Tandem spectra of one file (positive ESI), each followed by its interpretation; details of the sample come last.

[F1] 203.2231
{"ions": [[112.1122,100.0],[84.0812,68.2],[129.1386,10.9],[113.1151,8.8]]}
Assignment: [M+H]+ of C10H26N4, probably Spermine, NCCCNCCCCNCCCN. Much of the strong signal is not assigned to this ion. RT = 0.2 min

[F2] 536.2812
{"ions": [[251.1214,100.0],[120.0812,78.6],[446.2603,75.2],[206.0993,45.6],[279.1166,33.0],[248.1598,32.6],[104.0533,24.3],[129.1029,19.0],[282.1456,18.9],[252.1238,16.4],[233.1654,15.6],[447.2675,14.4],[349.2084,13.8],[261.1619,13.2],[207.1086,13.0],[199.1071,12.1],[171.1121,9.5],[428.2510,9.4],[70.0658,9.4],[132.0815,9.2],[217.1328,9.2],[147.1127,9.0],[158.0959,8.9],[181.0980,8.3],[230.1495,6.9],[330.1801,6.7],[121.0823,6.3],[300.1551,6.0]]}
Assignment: Low-mass fragments fit 158.0959 C11H12N+, 147.1127 C6H15N2O2+, 132.0815 C9H10N+, 120.0812 C8H10N+, 70.0658 C4H8N+. Often a marker: 120.0812 (phenylalanine immonium); isomers are possible. RT = 3.7 min

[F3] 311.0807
{"ions": [[156.0764,100.0,"C6H10N3O2+ (piece *Nc1cc(OC)nc(OC)n1)"],[108.0446,34.1,"C6H6NO+"],[156.0107,33.2,"C6H6NO2S+ (piece *S(=O)(=O)c1ccc(N)cc1)"],[311.0807,23.3,"C12H15N4O4S+ precursor"],[154.0608,14.1,"C6H8N3O2+ (piece *Nc1cc(OC)nc(OC)n1)"],[245.1035,13.3,"C12H13N4O2+ (loss of H2O2S)"],[92.0496,12.3,"C6H6N+ (piece *c1ccc(N)cc1)"],[218.0246,9.2],[173.0556,6.7,"C6H9N2O4+"],[157.0792,4.9],[155.0655,4.4],[230.0811,4.4]]}
Assignment: [M+H]+ of C12H14N4O4S, probably Sulfadimethoxine, COc1cc(NS(=O)(=O)c2ccc(N)cc2)nc(OC)n1. Class: Benzene and substituted derivatives. Estimated probability 0.79. RT = 3.7 min.
Chance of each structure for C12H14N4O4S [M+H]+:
- Sulfadimethoxine, COc1cc(NS(=O)(=O)c2ccc(N)cc2)nc(OC)n1: 79%
- sulphamoprine, COc1cc(OC)nc(NS(=O)(=O)c2ccc(N)cc2)n1: 9%
- Sulfadoxine, COc1ncnc(NS(=O)(=O)c2ccc(N)cc2)c1OC: 5%
- other: 7%

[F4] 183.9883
{"ions": [[165.9785,100.0,"C7H4NS2+ (loss of H2O)"],[108.0028,42.6,"C6H4S+•"],[122.0056,37.0,"C6H4NS+ (loss of CH2OS)"],[166.9833,16.8],[130.0395,8.5],[167.9781,8.2],[138.9687,5.0]]}
Assignment: Tentatively 2-hydroxysulfanyl-1,3-benzothiazole, OSc1nc2ccccc2s1 (C7H5NOS2, [M+H]+). Estimated probability 0.60. RT = 3.9 min.
Chance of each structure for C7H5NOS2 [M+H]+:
- 2-hydroxysulfanyl-1,3-benzothiazole, OSc1nc2ccccc2s1: 60%
- other: 40%

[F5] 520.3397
{"ions": [[184.0731,100.0,"C5H15NO4P+"],[104.1072,19.9,"C5H14NO+"],[520.3394,17.5,"C26H51NO7P+ precursor"],[124.9999,6.7,"C2H6O4P+"],[185.0757,6.2]]}
Assignment: C26H51NO7P+; most likely C26H50NO7P as [M+H]+. No structure assigned. Class: Glycerophospholipids. Estimated probability 0.98. RT = 6.1 min

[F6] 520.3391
{"ions": [[184.0738,100.0,"C5H15NO4P+"],[520.3395,24.3,"C26H51NO7P+ precursor"],[146.9816,22.1],[104.1077,21.4,"C5H14NO+"],[313.2736,18.2,"C19H37O3+"],[459.2457,11.8],[314.2791,11.6],[124.9989,7.0,"C2H6O4P+"],[518.3253,5.5]]}
Assignment: Tentatively the lipid LPC 18:2 (C26H50NO7P, [M+H]+). Estimated probability 0.54. RT = 6.1 min

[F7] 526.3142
{"ions": [[341.3051,100.0,"C21H41O3+"],[184.0735,34.8,"C5H15NO4P+"],[342.3078,22.6],[155.0098,14.8,"C3H8O5P+"],[354.3024,10.0],[173.0198,8.8],[267.2693,4.7,"C18H35O+"],[355.3053,4.2],[185.0782,4.1]]}
Assignment: Tentatively the lipid LPS 18:0 (C24H48NO9P, [M+H]+). Estimated probability 0.57. RT = 6.5 min

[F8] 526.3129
{"ions": [[184.0734,100.0,"C5H15NO4P+"],[341.3053,88.5,"C21H41O3+"],[342.3078,21.1],[523.5977,10.4],[155.0117,10.0],[354.3017,8.0,"C21H40NO3+"],[173.0214,7.6,"C3H10O6P+"],[185.0760,7.4],[98.9841,5.7,"H4O4P+"],[125.0003,5.6,"C2H6O4P+"],[86.0971,4.4,"C5H12N+"],[421.2682,4.1],[343.3096,4.0]]}
Assignment: Tentatively the lipid LPS 18:0 (C24H48NO9P, [M+H]+). Estimated probability 0.57. RT = 6.6 min

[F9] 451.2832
{"ions": [[339.2885,100.0,"C21H39O3+"],[169.0249,50.4],[112.9999,37.9,"CH6O4P+"],[340.2938,26.6],[187.0345,8.0],[135.1163,4.6,"C10H15+"],[137.1319,4.5,"C10H17+"],[79.0603,4.2]]}
Assignment: Tentatively CCCCCCCCC=CCCCCCCCC(=O)OCC(O)COP(=O)(O)OC or a related isomer (C22H43O7P, [M+H]+). Class: Glycerophospholipids. Estimated probability 0.66. RT = 6.8 min.
Chance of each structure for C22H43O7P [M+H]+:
- CCCCCCCCC=CCCCCCCCC(=O)OCC(O)COP(=O)(O)OC: 66%
- CCCCCCCCC=CCCCCCCCC(=O)OC(CO)COP(=O)(O)OC: 7%
- other: 27%

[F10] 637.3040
{"ions": [[581.2424,100.0,"C29H43O8P2+ (loss of C4H8)"],[393.0853,42.5,"C15H23O8P2+"],[525.1779,39.6,"C25H35O8P2+"],[337.0234,36.1,"C11H15O8P2+"],[582.2457,33.7],[637.3043,30.6,"C33H51O8P2+ precursor"],[147.1164,12.1,"C11H15+"],[526.1826,11.4],[583.2448,9.2],[394.0900,7.4],[469.1177,6.1,"C21H27O8P2+"],[283.2636,6.0,"C18H35O2+"],[239.0466,4.2,"C11H12O4P+"]]}
Assignment: Ion formula probably C33H51O8P2+. Estimated probability 0.58. RT = 7.9 min.
Chance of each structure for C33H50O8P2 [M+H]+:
- CC(C)(C)c1ccc(OP2(=O)OCC3(CO2)COP(=O)(Oc2ccc(C(C)(C)C)cc2C(C)(C)C)OC3)c(C(C)(C)C)c1: 47%
- other: 53%

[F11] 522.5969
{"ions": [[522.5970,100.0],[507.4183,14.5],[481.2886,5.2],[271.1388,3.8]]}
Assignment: Ion formula C36H76N+; adduct and structure open. RT = 8.8 min

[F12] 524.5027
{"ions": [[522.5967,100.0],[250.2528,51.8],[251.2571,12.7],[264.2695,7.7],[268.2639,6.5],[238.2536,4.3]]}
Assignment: Ion formula C33H66NO3+; adduct and structure open. Much of the strong signal is not assigned to this ion. RT = 9.3 min

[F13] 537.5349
{"ions": [[282.2791,100.0,"C18H36NO+"],[299.3051,19.9,"C18H39N2O+"],[283.2824,19.4],[281.2957,13.6,"C18H37N2+"],[264.2687,6.8,"C18H34N+"]]}
Assignment: Tentatively N-[2-(hexadecanoylamino)ethyl]hexadecanamide, CCCCCCCCCCCCCCCC(=O)NCCNC(=O)CCCCCCCCCCCCCCC or a related isomer (C34H68N2O2, [M+H]+). Class: Fatty Acyls. Estimated probability 0.68. RT = 9.7 min.
Chance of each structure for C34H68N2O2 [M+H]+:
- N-[2-(hexadecanoylamino)ethyl]hexadecanamide, CCCCCCCCCCCCCCCC(=O)NCCNC(=O)CCCCCCCCCCCCCCC: 68%
- other: 32%

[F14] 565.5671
{"ions": [[310.3109,100.0,"C20H40NO+"],[282.2786,97.2,"C18H36NO+"],[327.3367,28.1,"C20H43N2O+"],[299.3058,27.4,"C18H39N2O+"],[311.3147,23.4],[281.2956,20.0,"C18H37N2+"],[283.2831,18.2],[309.3246,16.4],[565.5684,11.1,"C36H73N2O2+ precursor"],[328.3386,6.7],[300.3080,5.4]]}
Assignment: Likely N-[2-(hexadecanoylamino)ethyl]octadecanamide, CCCCCCCCCCCCCCCCCC(=O)NCCNC(=O)CCCCCCCCCCCCCCC or a close isomer (C36H72N2O2, [M+H]+). Class: Fatty Acyls. Estimated probability 0.73. RT = 10.1 min.
Chance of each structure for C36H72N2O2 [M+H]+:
- N-[2-(hexadecanoylamino)ethyl]octadecanamide, CCCCCCCCCCCCCCCCCC(=O)NCCNC(=O)CCCCCCCCCCCCCCC: 73%
- other: 27%

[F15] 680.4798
{"ions": [[551.3278,100.0,"C34H48O4P+"],[495.2652,100.0,"C30H40O4P+"],[607.3902,96.3,"C38H56O4P+ (loss of C4H11N)"],[663.4537,66.7,"C42H64O4P+ (loss of NH3)"],[608.3951,41.7],[496.2692,38.5],[552.3290,36.3],[664.4555,28.7],[439.2045,21.6,"C26H32O4P+"],[665.4597,6.7],[609.3978,5.6],[497.2743,5.1],[553.3293,4.5]]}
Assignment: [M+NH4]+ of C42H63O4P, probably Tris(2,4-di-tert-butylphenyl)phosphate, CC(C)(C)c1ccc(OP(=O)(Oc2ccc(C(C)(C)C)cc2C(C)(C)C)Oc2ccc(C(C)(C)C)cc2C(C)(C)C)c(C(C)(C)C)c1. Class: Organic phosphoric acids and derivatives. Estimated probability 0.80. RT = 10.4 min.
Chance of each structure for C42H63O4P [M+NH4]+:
- Tris(2,4-di-tert-butylphenyl)phosphate, CC(C)(C)c1ccc(OP(=O)(Oc2ccc(C(C)(C)C)cc2C(C)(C)C)Oc2ccc(C(C)(C)C)cc2C(C)(C)C)c(C(C)(C)C)c1: 80%
- other: 20%

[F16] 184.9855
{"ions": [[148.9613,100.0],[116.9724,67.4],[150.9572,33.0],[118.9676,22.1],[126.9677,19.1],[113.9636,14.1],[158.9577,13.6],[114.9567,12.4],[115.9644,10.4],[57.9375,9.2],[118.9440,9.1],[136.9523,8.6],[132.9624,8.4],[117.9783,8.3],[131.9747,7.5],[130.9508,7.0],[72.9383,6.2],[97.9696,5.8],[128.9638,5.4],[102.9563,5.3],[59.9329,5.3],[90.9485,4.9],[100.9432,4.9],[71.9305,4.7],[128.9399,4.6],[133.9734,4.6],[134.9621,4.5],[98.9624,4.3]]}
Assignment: Likely inorganic or metal-containing ion. Estimated probability 0.80. RT = 12.2 min

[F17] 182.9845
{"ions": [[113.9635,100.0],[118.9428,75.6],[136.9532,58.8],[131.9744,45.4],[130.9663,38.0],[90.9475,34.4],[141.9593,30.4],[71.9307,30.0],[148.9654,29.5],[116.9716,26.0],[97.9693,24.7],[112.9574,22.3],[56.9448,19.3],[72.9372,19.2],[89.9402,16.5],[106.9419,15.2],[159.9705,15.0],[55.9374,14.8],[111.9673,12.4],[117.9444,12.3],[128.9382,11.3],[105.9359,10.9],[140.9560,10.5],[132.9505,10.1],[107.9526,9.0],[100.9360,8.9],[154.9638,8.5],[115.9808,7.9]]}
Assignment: Likely inorganic or metal-containing ion. Estimated probability 0.80. RT = 12.5 min

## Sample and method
Mass spectrometer: impact
Study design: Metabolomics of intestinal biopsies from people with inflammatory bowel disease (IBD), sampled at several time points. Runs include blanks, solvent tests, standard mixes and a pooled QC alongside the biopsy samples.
Run type: pooled QC
